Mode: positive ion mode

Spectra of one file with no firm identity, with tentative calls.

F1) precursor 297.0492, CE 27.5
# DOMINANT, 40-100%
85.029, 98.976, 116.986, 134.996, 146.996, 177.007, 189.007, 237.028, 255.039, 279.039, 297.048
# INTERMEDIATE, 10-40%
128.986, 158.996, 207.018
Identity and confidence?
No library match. Formula: undetermined. Neutral losses: H2O to 279.039, C2H2O to 255.039, C6H10O5 to 134.996, C6H12O6 to 116.986. Low-mass fragments fit 85.029 C4H5O2+.

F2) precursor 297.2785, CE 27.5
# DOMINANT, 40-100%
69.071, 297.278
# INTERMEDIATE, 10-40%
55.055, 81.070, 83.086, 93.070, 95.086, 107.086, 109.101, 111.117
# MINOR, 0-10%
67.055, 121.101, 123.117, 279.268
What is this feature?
Ion C19H37O2+, likely [M+H]+ of C19H36O2; structure open.
Peak formulas, by exact mass: m/z 297.278 C19H37O2+ precursor | m/z 279.268 C19H35O+ | m/z 123.117 C9H15+ | m/z 121.101 C9H13+ | m/z 111.117 C8H15+ | m/z 109.101 C8H13+ | m/z 107.086 C8H11+ | m/z 95.086 C7H11+ | m/z 93.070 C7H9+ | m/z 83.086 C6H11+ | m/z 81.070 C6H9+ | m/z 69.071 C5H9+ | m/z 67.055 C5H7+ | m/z 55.055 C4H7+

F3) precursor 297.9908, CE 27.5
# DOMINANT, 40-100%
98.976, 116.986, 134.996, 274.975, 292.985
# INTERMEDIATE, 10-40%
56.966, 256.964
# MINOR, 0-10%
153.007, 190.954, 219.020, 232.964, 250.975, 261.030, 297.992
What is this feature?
Reads as inorganic or metal-containing ion.
